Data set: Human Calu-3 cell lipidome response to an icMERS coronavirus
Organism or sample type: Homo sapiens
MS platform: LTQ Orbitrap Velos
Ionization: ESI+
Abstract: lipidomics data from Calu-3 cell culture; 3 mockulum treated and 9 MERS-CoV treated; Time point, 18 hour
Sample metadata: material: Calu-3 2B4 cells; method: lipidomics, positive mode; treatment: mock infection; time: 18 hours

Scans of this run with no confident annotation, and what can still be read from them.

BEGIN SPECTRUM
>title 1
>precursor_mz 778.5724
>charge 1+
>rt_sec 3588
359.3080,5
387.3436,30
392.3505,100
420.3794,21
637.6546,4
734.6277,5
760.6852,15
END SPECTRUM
A weak lead: PE 40:4, C45H82NO8P, [M+H-H2O]+. This scan alone may not settle the call. (p = 0.66).
Fragment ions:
  392.3505 = C25H46NO2+

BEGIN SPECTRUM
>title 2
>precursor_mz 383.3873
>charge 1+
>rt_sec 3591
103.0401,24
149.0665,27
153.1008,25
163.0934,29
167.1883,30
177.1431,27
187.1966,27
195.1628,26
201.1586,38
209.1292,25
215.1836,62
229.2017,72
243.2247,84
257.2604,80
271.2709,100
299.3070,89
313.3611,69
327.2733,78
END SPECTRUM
Best ion formula, uncertain: C25H51O2+. Much of the strong signal is not assigned to this ion.

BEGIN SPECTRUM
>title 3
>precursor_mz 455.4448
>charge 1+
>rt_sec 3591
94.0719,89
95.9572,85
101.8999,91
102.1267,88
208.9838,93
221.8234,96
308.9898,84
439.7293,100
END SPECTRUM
Best ion formula, uncertain: C29H59O3+. This scan alone may not settle the call.

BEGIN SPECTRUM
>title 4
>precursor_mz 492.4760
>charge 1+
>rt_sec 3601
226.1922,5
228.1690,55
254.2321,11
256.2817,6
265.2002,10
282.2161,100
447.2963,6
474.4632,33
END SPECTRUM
Ion formula C32H62NO2+; adduct and structure open. This scan alone may not settle the call. Much of the strong signal is not assigned to this ion.

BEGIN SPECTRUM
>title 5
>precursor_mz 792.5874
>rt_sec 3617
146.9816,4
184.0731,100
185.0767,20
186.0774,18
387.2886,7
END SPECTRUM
Ion C46H83NO7P+, likely [M+H]+ of C46H82NO7P; structure open. Likely class: Glycerophospholipids. (p = 0.86).
Fragment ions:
  387.2886 = C25H39O3+
  184.0731 = C5H15NO4P+

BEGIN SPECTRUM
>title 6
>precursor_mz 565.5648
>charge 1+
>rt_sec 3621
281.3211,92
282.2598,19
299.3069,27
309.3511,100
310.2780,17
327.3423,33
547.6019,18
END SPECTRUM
Tentatively N-[2-(hexadecanoylamino)ethyl]octadecanamide, CCCCCCCCCCCCCCCCCC(=O)NCCNC(=O)CCCCCCCCCCCCCCC or a related isomer (C36H72N2O2, [M+H]+). This scan alone may not settle the call. (p = 0.69).
Possible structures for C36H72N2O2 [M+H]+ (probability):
  N-[2-(hexadecanoylamino)ethyl]octadecanamide, CCCCCCCCCCCCCCCCCC(=O)NCCNC(=O)CCCCCCCCCCCCCCC, p=0.69
  none of these, p=0.31
Fragment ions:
  309.3511 = C22H45+
  281.3211 = C20H41+

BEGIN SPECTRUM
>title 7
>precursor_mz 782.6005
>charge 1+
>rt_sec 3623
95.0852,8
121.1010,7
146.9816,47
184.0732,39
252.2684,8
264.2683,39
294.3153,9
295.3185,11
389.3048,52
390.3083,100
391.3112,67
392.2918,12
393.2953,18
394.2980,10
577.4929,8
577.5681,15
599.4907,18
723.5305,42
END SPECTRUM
Best ion formula, uncertain: C45H85NO7P+. This scan alone may not settle the call. (p = 0.68).
Fragment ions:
  723.5305 = C42H76O7P+
  599.4907 = C38H65NO4+•
  577.5681 = C42H73+
  577.4929 = C33H70O5P+
  392.2918 = C20H43NO4P+
  389.3048 = C25H41O3+
  294.3153 = C20H40N+
  264.2683 = C18H34N+
  252.2684 = C17H34N+
  184.0732 = C5H15NO4P+
  121.1010 = C9H13+
  95.0852 = C7H11+

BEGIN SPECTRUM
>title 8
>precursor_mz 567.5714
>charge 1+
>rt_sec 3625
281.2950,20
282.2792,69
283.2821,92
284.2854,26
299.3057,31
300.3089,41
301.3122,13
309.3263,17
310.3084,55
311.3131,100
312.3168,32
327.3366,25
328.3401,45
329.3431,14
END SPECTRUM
Ion formula C36H73N2O2+; adduct and structure open. What was isolated is the M+2 isotope of that ion.

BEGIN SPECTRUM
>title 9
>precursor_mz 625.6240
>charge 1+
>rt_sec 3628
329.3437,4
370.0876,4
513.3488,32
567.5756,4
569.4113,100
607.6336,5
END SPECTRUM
Reads as inorganic or metal-containing ion. This scan alone may not settle the call. (p = 0.78)

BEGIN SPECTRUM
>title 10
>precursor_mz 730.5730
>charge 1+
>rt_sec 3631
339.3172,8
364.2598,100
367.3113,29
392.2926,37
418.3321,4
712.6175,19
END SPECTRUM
Best ion formula, uncertain: C41H81NO7P+. Likely class: Glycerophospholipids. (p = 0.85).
Fragment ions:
  364.2598 = C18H39NO4P+

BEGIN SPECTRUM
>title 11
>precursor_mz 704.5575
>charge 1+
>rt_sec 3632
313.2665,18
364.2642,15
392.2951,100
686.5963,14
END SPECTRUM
Ion formula C39H79NO7P+; adduct and structure open. This scan alone may not settle the call.

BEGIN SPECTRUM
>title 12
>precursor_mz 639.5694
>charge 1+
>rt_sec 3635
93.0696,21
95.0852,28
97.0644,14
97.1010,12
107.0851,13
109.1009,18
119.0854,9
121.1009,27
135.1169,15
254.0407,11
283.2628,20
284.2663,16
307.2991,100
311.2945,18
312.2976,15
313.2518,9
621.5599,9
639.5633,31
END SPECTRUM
Best ion formula, uncertain: C43H75O3+.
Fragment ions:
  639.5633 = C43H75O3+ precursor
  621.5599 = C43H73O2+
  313.2518 = C22H33O+
  311.2945 = C20H39O2+
  307.2991 = C21H39O+
  283.2628 = C18H35O2+
  135.1169 = C10H15+
  121.1009 = C9H13+
  119.0854 = C9H11+
  109.1009 = C8H13+
  107.0851 = C8H11+
  97.1010 = C7H13+
  97.0644 = C6H9O+
  95.0852 = C7H11+
  93.0696 = C7H9+

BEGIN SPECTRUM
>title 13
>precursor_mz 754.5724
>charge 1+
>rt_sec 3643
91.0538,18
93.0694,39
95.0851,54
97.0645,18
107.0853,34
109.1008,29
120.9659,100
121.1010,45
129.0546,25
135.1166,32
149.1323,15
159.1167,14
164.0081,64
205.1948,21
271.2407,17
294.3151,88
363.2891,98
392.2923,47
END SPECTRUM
Ion formula C43H81NO7P+; adduct and structure open. Likely class: Glycerophospholipids. (p = 0.99).
Fragment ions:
  392.2923 = C20H43NO4P+
  363.2891 = C23H39O3+
  294.3151 = C20H40N+
  271.2407 = C20H31+
  205.1948 = C15H25+
  159.1167 = C12H15+
  149.1323 = C11H17+
  135.1166 = C10H15+
  129.0546 = C6H9O3+
  121.1010 = C9H13+
  109.1008 = C8H13+
  107.0853 = C8H11+
  97.0645 = C6H9O+
  95.0851 = C7H11+
  93.0694 = C7H9+
  91.0538 = C7H7+

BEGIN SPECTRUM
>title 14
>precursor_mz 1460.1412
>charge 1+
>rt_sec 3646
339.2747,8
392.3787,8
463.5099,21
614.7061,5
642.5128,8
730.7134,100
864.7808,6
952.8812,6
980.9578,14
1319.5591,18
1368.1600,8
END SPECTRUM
Best ion formula, uncertain: C82H161N2O14P2+. This ion alone may not settle the call. Much of the strong signal is not assigned to this ion.

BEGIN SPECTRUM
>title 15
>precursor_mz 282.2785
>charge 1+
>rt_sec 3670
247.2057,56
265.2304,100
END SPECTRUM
Ion formula C18H36NO+; adduct and structure open. This scan alone may not settle the call. Much of the strong signal is not assigned to this ion.

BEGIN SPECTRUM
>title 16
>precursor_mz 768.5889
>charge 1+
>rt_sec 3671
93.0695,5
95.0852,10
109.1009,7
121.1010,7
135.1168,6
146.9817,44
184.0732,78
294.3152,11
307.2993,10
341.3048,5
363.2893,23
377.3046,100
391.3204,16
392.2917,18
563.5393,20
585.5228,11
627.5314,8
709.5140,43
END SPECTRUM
Best ion formula, uncertain: C44H83NO7P+. This scan alone may not settle the call. (p = 0.70).
Fragment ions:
  709.5140 = C41H74O7P+
  627.5314 = C41H71O4+
  585.5228 = C39H69O3+
  563.5393 = C37H71O3+
  392.2917 = C20H43NO4P+
  391.3204 = C25H43O3+
  377.3046 = C24H41O3+
  363.2893 = C23H39O3+
  341.3048 = C21H41O3+
  307.2993 = C21H39O+
  294.3152 = C20H40N+
  184.0732 = C5H15NO4P+
  135.1168 = C10H15+
  121.1010 = C9H13+
  109.1009 = C8H13+
  95.0852 = C7H11+
  93.0695 = C7H9+

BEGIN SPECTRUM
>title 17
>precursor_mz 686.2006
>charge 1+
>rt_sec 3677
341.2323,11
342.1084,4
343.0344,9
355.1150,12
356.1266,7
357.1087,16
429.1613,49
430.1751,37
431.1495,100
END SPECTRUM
Reads as siloxane background ion. This scan alone may not settle the call. (p = 0.93)

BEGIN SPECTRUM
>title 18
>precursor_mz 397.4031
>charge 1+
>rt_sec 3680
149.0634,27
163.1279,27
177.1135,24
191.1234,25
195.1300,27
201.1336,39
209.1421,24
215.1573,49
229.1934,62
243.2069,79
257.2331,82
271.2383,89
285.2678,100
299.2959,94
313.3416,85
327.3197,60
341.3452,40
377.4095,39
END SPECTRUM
Best ion formula, uncertain: C26H53O2+. Much of the strong signal is not assigned to this ion.

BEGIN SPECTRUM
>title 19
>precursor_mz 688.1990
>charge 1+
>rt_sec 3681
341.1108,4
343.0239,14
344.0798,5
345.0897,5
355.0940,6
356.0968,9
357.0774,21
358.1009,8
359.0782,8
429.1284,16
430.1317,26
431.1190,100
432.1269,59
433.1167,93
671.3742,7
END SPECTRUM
Candidate ion formulas, none certain: C29H39NO16P+, score 0.19.

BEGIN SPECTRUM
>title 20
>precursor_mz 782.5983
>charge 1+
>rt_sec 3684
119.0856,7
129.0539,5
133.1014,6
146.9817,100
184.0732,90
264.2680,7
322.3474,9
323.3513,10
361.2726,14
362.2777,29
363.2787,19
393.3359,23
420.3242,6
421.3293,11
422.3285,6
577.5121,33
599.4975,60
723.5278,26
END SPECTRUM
Neutral losses: C3H9N to 723.5278. Fragments with one fitting formula: 133.1014 C10H13+, 119.0856 C9H11+.

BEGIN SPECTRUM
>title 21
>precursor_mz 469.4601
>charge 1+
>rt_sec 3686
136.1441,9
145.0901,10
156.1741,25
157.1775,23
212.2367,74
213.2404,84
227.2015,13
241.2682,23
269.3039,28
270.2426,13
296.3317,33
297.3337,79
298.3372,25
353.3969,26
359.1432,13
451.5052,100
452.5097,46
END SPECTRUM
Best ion formula, uncertain: C30H61O3+. This scan alone may not settle the call.

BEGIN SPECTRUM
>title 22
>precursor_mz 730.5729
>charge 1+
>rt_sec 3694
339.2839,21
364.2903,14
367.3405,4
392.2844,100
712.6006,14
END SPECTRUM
Best ion formula, uncertain: C41H81NO7P+. Likely class: Glycerophospholipids. This scan alone may not settle the call. (p = 0.78)

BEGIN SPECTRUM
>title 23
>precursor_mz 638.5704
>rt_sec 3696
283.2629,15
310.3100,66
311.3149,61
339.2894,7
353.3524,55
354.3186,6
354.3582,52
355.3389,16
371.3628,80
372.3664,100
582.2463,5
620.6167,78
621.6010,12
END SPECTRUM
Best ion formula, uncertain: C39H76NO5+.

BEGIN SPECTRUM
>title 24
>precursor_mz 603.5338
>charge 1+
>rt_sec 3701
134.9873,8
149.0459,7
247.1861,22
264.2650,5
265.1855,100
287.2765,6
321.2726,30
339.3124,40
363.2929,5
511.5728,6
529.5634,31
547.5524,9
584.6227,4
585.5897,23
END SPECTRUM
Best ion formula, uncertain: C39H71O4+.

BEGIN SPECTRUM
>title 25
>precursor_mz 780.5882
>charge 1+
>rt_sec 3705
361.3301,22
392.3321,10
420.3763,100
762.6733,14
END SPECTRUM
Best ion formula, uncertain: C45H83NO7P+. Likely class: Glycerophospholipids. (p = 0.79).
Fragment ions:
  392.3321 = C28H42N+
  361.3301 = C21H45O4+
